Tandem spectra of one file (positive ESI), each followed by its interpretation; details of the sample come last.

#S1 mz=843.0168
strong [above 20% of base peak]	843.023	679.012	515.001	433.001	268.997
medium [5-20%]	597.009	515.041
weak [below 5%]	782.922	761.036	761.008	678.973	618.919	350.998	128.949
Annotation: Probably not a sample metabolite as such: salt cluster ion, C20H30O20Na11+. Retention time: 25 s.

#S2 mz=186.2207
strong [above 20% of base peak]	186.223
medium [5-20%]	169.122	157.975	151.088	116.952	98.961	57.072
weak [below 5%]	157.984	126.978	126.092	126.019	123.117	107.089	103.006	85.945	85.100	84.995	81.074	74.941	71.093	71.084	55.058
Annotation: Fragments with one fitting formula: 85.100 C6H13+. No formula scored well. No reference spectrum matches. Retention time: 67 s.

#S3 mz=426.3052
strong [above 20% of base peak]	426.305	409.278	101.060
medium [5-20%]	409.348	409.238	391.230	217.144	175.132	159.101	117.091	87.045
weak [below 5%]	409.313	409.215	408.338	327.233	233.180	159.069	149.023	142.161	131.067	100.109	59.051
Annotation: Precursor loses NH3 to 409.278. Ranked ion formulas (unconfirmed): C20H44NO8+, score 0.69. If right, neutral C20H40O8, [M+NH4]+. Assuming C20H44NO8+: assigned ions: 409.278 C20H41O8+, 217.144 C11H21O4+, 175.132 C9H19O3+, 159.101 C8H15O3+, 149.023 C8H5O3+, 117.091 C6H13O2+, 101.060 C5H9O2+, 87.045 C4H7O2+. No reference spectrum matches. Retention time: 88 s.

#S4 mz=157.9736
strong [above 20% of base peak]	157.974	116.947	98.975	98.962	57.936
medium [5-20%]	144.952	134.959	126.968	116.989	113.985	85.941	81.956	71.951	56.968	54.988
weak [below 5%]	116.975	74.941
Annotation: Likely inorganic or metal-containing ion. Retention time: 96 s.

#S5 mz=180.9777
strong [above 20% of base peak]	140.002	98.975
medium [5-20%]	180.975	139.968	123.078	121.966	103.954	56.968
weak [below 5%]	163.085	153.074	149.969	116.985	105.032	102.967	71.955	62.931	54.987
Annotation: Likely inorganic or metal-containing ion. Retention time: 106 s.

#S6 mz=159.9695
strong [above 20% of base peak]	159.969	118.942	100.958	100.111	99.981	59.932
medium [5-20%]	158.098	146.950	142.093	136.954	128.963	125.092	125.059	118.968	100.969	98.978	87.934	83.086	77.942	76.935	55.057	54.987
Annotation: Likely inorganic or metal-containing ion. Retention time: 109 s.

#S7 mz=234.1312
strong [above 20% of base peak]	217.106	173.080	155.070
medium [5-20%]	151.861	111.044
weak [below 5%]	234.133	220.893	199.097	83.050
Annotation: [M+NH4]+ of C10H16O5; probably Lactone G (AA-DEG), O=C1CCCCC(=O)OCCOCCO1 or a near isomer. Retention time: 109 s.
Chance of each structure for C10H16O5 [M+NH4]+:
- 0.42 Lactone G (AA-DEG), O=C1CCCCC(=O)OCCOCCO1
- 0.58 none of these
Peak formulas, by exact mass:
- 234.133: C10H20NO5+ (precursor)
- 217.106: C10H17O5+ (NH3 lost)
- 173.080: C8H13O4+ (C2H7NO lost)
- 155.070: C8H11O3+ (C2H9NO2 lost)
- 111.044: C6H7O2+ (C4H13NO3 lost)
- 83.050: C5H7O+ (C5H13NO4 lost)

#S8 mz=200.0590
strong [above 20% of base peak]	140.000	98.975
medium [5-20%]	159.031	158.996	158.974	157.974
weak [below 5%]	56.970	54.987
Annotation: Probably not a sample metabolite as such: calcium adduct ion, CaC7H14NO3+. Retention time: 156 s.

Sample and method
Organism or sample type: Homo sapiens
Run details: material: lipid standards; method: positive mode; run type: standard
Study: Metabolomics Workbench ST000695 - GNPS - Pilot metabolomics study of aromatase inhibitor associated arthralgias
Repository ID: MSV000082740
